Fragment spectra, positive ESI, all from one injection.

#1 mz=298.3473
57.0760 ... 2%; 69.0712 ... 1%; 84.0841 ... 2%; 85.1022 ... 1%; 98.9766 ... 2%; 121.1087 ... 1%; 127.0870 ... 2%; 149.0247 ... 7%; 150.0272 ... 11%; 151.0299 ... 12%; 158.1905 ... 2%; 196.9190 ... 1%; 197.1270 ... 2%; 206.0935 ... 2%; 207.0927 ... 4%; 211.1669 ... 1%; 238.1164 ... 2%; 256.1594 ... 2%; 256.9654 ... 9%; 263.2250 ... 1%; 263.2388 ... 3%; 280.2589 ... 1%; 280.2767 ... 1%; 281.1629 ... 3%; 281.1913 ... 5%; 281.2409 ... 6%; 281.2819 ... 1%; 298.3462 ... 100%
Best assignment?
Ion formula probably C20H44N+. It comes off at 2.4 min.

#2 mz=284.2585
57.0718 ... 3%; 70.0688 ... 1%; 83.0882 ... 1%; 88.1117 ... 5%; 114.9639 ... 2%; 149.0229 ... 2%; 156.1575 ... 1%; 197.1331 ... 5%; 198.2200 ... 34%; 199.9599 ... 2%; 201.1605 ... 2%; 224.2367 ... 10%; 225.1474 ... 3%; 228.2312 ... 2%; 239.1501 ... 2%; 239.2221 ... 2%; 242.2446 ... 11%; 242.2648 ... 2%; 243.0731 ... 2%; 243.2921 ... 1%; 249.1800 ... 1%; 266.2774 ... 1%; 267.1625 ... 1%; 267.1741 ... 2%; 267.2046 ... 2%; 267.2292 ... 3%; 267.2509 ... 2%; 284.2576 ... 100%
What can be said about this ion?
Composition C17H34NO2+; not identified further. It comes off at 2.5 min.

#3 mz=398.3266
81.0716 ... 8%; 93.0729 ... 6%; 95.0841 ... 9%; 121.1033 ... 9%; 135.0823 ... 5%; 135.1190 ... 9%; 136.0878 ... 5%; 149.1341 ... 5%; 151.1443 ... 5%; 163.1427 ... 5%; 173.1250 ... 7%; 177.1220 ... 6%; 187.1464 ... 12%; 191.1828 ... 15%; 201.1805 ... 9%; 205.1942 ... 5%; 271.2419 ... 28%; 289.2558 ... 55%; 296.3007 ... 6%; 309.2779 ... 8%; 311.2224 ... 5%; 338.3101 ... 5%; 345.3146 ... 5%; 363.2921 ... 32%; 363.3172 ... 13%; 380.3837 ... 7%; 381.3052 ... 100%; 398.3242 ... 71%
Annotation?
Ion formula probably C23H44NO4+. This scan alone may not settle the call. It comes off at 2.6 min.

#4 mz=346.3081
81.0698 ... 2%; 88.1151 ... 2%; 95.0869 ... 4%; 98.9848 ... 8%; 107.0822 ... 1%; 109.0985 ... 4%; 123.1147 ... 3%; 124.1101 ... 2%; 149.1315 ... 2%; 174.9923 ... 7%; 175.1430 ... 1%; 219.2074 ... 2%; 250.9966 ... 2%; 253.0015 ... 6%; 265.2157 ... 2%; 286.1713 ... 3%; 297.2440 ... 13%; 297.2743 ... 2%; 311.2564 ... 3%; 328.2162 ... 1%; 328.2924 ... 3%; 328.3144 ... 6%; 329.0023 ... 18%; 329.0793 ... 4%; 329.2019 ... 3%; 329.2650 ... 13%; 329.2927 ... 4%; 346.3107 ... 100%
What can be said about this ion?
Small ions: 81.0698 C6H9+. No formula scored well. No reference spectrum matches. It comes off at 2.8 min.

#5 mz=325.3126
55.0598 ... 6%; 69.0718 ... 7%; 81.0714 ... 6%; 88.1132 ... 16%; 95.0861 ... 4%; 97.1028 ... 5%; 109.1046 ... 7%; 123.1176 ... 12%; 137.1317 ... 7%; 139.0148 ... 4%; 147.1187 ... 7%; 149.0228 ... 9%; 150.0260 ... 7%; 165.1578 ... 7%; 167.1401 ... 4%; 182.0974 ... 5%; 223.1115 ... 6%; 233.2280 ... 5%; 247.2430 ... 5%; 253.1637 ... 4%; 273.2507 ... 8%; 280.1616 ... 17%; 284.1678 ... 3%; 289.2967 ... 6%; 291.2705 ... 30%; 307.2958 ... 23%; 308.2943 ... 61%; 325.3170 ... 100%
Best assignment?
Small ions: 123.1176 C9H15+, 95.0861 C7H11+, 88.1132 C5H14N+. No formula scored well. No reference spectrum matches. It comes off at 2.9 min.

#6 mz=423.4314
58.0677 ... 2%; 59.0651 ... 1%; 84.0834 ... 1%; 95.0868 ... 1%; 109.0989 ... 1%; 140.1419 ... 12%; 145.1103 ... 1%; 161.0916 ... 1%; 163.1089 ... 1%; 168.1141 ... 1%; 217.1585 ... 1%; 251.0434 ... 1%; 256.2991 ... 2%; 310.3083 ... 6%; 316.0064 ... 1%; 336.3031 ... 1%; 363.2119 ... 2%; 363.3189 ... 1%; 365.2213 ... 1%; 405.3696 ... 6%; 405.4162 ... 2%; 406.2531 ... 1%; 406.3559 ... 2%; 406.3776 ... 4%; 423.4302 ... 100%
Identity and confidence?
Ion formula probably C27H55N2O+. It comes off at 2.9 min.

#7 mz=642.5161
89.0584 ... 1%; 89.0653 ... 1%; 133.0844 ... 2%; 177.1115 ... 2% C8H17O4+; 221.1332 ... 1% C17H17+; 256.2509 ... 2%; 256.2681 ... 1%; 256.2989 ... 15% C17H38N+; 257.3045 ... 4%; 265.1920 ... 1%; 285.1581 ... 1%; 299.2941 ... 2% C19H39O2+; 309.1958 ... 1%; 311.2834 ... 1%; 343.3083 ... 1%; 364.3246 ... 1%; 415.2517 ... 2% C18H39O10+; 479.2473 ... 1%; 501.3891 ... 1%; 522.3718 ... 6%; 560.3567 ... 1%; 581.4597 ... 1% C31H65O9+ (loss of C2H7NO); 624.3976 ... 1%; 625.4908 ... 16% C33H69O10+ (loss of NH3); 642.5153 ... 100% precursor
Best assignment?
Ion formula probably C33H72NO10+. This scan alone may not settle the call. It comes off at 2.9 min.

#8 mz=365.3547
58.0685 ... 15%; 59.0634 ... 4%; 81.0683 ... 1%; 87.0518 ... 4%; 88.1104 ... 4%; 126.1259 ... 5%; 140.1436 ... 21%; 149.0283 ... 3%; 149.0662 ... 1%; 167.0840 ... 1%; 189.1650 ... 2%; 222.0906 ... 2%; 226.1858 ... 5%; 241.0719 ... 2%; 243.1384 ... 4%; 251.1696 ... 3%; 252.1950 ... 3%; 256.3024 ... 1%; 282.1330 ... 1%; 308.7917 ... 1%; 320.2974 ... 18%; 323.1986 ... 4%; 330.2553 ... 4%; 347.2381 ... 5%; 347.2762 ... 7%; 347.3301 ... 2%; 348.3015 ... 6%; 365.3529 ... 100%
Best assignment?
Neutral losses: C2H7N to 320.2974. Small ions: 140.1436 C9H18N+. No formula scored well. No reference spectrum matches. It comes off at 3.0 min.

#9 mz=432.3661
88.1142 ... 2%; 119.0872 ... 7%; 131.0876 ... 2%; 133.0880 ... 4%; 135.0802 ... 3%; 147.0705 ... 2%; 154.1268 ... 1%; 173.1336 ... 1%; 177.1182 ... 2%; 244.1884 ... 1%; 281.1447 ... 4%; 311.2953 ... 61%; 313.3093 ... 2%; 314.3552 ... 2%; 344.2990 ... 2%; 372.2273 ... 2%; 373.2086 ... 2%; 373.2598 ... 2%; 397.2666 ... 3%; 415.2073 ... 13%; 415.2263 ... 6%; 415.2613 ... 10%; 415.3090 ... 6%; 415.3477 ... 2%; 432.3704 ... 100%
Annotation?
Candidate ion formulas, none certain: C24H50NO5+ (30% of fragment height). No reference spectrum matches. It comes off at 3.0 min.

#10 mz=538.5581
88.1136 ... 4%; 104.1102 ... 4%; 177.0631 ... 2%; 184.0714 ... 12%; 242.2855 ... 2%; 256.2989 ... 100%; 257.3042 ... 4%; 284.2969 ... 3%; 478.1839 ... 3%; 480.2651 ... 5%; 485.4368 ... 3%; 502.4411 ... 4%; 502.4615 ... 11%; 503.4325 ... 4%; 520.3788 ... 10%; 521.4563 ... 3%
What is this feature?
Candidate ion formulas, none certain: C35H72NO2+ (28% of fragment height). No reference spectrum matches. It comes off at 3.1 min.

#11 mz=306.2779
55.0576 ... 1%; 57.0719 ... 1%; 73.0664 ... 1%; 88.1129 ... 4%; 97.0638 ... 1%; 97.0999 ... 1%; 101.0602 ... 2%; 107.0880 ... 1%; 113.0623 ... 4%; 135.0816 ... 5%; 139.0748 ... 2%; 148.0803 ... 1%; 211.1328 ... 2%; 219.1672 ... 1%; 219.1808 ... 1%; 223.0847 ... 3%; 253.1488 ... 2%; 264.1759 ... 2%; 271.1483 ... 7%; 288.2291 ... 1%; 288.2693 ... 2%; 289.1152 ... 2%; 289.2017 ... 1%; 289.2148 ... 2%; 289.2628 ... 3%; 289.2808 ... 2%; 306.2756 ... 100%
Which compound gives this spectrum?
Neutral losses: H2O to 288.2693. Small ions: 101.0602 C5H9O2+, 88.1129 C5H14N+. No formula scored well. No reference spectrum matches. It comes off at 3.1 min.

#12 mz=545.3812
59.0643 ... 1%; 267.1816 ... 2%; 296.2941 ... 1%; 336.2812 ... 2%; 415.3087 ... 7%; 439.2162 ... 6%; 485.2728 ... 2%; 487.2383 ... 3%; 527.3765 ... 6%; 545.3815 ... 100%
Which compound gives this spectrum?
Ion formula probably C29H55N2O5S+. What was isolated is the M+2 isotope of that ion. It comes off at 3.3 min.

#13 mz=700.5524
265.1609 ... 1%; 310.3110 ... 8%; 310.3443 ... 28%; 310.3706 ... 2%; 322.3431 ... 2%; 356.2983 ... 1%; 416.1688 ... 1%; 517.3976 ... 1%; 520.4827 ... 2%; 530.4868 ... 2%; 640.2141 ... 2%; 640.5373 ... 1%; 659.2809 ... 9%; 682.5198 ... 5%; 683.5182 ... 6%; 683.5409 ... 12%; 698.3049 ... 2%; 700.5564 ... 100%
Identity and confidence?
Ion formula probably C36H78NO11+. This scan alone may not settle the call. It comes off at 3.3 min.

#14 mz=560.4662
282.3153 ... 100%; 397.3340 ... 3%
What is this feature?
Candidate ion formulas, none certain: C35H62NO4+ (69% of fragment height). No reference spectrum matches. It comes off at 3.3 min.

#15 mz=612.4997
89.0556 ... 1%; 125.1341 ... 1%; 133.0854 ... 3%; 139.1507 ... 1%; 177.1156 ... 4% C11H15NO+•; 256.2903 ... 1%; 265.1674 ... 1%; 270.3159 ... 20% C18H40N+; 271.3330 ... 1%; 272.3141 ... 1%; 301.1328 ... 1%; 302.1379 ... 1%; 309.1928 ... 1%; 313.3114 ... 1%; 329.2447 ... 2%; 343.3404 ... 4%; 357.3343 ... 2%; 371.2244 ... 3%; 456.9960 ... 2%; 457.0134 ... 1%; 487.0509 ... 4%; 551.4313 ... 5%; 552.2177 ... 1%; 555.3792 ... 2%; 595.4756 ... 25% C32H67O9+ (loss of NH3); 612.5054 ... 100% precursor
Annotation?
Ion formula probably C32H70NO9+. This scan alone may not settle the call. It comes off at 3.4 min.

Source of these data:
Source: Mus musculus
Sample metadata: material: sciatic nerve; strain: C57BL/6; treatment: high-fat diet, diet reversed to control; time: 24 weeks of age
Dataset: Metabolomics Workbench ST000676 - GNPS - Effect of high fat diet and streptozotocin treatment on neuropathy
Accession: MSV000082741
